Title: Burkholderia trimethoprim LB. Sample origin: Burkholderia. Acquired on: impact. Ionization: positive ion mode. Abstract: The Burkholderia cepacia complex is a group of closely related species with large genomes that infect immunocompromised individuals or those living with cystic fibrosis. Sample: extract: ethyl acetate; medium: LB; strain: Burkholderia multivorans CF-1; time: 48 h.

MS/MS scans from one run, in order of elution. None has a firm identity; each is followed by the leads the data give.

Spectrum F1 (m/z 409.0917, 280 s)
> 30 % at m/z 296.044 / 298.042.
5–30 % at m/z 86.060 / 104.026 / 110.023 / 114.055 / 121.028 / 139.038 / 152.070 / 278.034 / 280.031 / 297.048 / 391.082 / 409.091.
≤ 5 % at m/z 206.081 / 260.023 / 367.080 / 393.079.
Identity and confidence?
C16H23Cl2N2O6+; most likely C16H22Cl2N2O6 as [M+H]+. No structure assigned. Confidence 0.88.
Possible structures for C16H22Cl2N2O6 [M+H]+ (probability): CC(=O)NC(C)C(=O)NC1C2CC(O)CC(O)=C2C(=O)OC1(C)C(Cl)Cl (in silico) 0.18; something else 0.82
Peak assignments: 86.060 = C4H8NO+; 104.026 = C4H7ClN+; 110.023 = C5H4NO2+; 114.055 = C5H8NO2+; 121.028 = C7H5O2+; 139.038 = C7H7O3+; 152.070 = C8H10NO2+; 206.081 = C11H12NO3+; 260.023 = C11H12Cl2NO2+; 278.034 = C11H14Cl2NO3+; 296.044 = C11H16Cl2NO4+; 391.082 = C16H21Cl2N2O5+ (H2O lost); 409.091 = C16H23Cl2N2O6+ (precursor)

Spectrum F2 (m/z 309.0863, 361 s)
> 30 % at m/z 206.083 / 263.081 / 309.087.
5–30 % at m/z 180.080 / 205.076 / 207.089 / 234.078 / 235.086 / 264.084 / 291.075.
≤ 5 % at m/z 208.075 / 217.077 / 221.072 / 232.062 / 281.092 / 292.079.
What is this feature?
[M+H]+ of C17H12N2O4, probably Flazin, O=C(O)c1cc2c([nH]c3ccccc32)c(-c2ccc(CO)o2)n1. Likely class: Harmala alkaloids. Confidence 0.81.
Possible structures for C17H12N2O4 [M+H]+ (probability): Flazin, O=C(O)c1cc2c([nH]c3ccccc32)c(-c2ccc(CO)o2)n1 0.81; something else 0.19
Peak assignments: 180.080 = C13H10N+; 205.076 = C14H9N2+; 206.083 = C14H10N2+•; 235.086 = C15H11N2O+ (C2H2O3 lost); 263.081 = C16H11N2O2+ (CH2O2 lost); 291.075 = C17H11N2O3+ (H2O lost); 309.087 = C17H13N2O4+ (precursor)

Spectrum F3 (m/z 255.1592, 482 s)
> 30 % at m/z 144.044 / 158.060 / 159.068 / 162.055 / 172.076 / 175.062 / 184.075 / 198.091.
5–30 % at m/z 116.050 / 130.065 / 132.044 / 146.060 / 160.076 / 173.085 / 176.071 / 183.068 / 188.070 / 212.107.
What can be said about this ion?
Low-mass fragments fit 130.065 C9H8N+, 116.050 C8H6N+. Often a marker: 130.065 (indole methylene); isomers are possible. No formula scored well. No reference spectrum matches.

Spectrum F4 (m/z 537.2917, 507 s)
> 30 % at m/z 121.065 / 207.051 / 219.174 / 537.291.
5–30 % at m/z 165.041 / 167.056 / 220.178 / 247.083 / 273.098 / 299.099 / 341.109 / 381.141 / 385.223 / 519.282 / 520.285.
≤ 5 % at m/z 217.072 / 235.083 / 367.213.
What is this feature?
C26H41N4O8+; most likely C26H40N4O8 as [M+H]+. No structure assigned. Confidence 0.72.
Peak assignments: 121.065 = C8H9O+; 165.041 = C6H5N4O2+; 167.056 = C6H7N4O2+; 207.051 = C8H7N4O3+; 217.072 = C10H9N4O2+; 219.174 = C15H23O+; 247.083 = C11H11N4O3+; 273.098 = C13H13N4O3+; 299.099 = C11H15N4O6+; 341.109 = C13H17N4O7+; 367.213 = C20H31O6+; 381.141 = C16H21N4O7+; 519.282 = C26H39N4O7+ (H2O lost); 537.291 = C26H41N4O8+ (precursor)

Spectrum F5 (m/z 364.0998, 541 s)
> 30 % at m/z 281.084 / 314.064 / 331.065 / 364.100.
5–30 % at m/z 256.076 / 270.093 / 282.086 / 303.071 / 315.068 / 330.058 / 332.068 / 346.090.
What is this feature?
C21H18NO3S+; most likely C21H17NO3S as [M+H]+. No structure assigned. Confidence 0.78.
Peak assignments: 256.076 = C18H10NO+; 281.084 = C20H11NO+•; 303.071 = C19H13NOS+•; 314.064 = C20H12NOS+ (CH6O2 lost); 330.058 = C20H12NO2S+ (CH6O lost); 331.065 = C20H13NO2S+•; 346.090 = C21H16NO2S+ (H2O lost); 364.100 = C21H18NO3S+ (precursor)

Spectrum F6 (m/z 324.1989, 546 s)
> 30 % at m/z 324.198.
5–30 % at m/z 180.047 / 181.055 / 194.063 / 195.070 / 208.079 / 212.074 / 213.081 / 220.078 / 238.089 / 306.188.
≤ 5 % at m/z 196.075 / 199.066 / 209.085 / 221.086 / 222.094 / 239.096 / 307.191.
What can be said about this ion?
Ion formula probably C18H30NO2S+. Confidence 0.72.
Peak assignments: 180.047 = C9H10NOS+; 181.055 = C9H11NOS+•; 194.063 = C10H12NOS+; 195.070 = C10H13NOS+•; 199.066 = C9H13NO2S+•; 208.079 = C11H14NOS+; 212.074 = C10H14NO2S+; 213.081 = C10H15NO2S+•; 221.086 = C12H15NOS+•; 222.094 = C12H16NOS+; 238.089 = C12H16NO2S+ (C6H14 lost); 239.096 = C12H17NO2S+•; 306.188 = C18H28NOS+ (H2O lost); 324.198 = C18H30NO2S+ (precursor)

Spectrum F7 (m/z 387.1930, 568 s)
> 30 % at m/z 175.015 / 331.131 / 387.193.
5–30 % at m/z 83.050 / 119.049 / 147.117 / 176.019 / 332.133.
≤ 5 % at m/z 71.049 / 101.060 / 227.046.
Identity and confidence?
Ion formula probably C19H32O6P+. Confidence 0.66.
Possible structures for C19H31O6P [M+H]+ (probability): CC(C)(C)c1ccc(OP2(=O)OCC(CO)(CO)CO2)c(C(C)(C)C)c1 (in silico) 0.18; something else 0.82
Peak assignments: 71.049 = C4H7O+; 83.050 = C5H7O+; 101.060 = C5H9O2+; 119.049 = C8H7O+; 147.117 = C11H15+; 175.015 = C6H8O4P+; 227.046 = C10H12O4P+; 331.131 = C15H24O6P+ (C4H8 lost); 387.193 = C19H32O6P+ (precursor)

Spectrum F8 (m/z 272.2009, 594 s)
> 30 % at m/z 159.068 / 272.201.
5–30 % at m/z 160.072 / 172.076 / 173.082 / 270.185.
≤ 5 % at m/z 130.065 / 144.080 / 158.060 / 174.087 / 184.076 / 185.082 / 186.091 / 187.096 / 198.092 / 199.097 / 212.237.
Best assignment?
[M+H]+ of C18H25NO; probably 2-Nonylquinolin-4(1h)-One, CCCCCCCCCc1cc(=O)c2ccccc2[nH]1 or a near isomer. Likely class: Quinolines and derivatives. Confidence 0.83.
Possible structures for C18H25NO [M+H]+ (probability): 2-Nonylquinolin-4(1h)-One, CCCCCCCCCc1cc(=O)c2ccccc2[nH]1 0.40; 3-methyl-2-octyl-1H-quinolin-4-one, CCCCCCCCc1[nH]c2ccccc2c(=O)c1C 0.04; something else 0.56
Peak assignments: 159.068 = C10H9NO+•; 172.076 = C11H10NO+; 173.082 = C11H11NO+•; 186.091 = C12H12NO+ (C6H14 lost); 272.201 = C18H26NO+ (precursor)
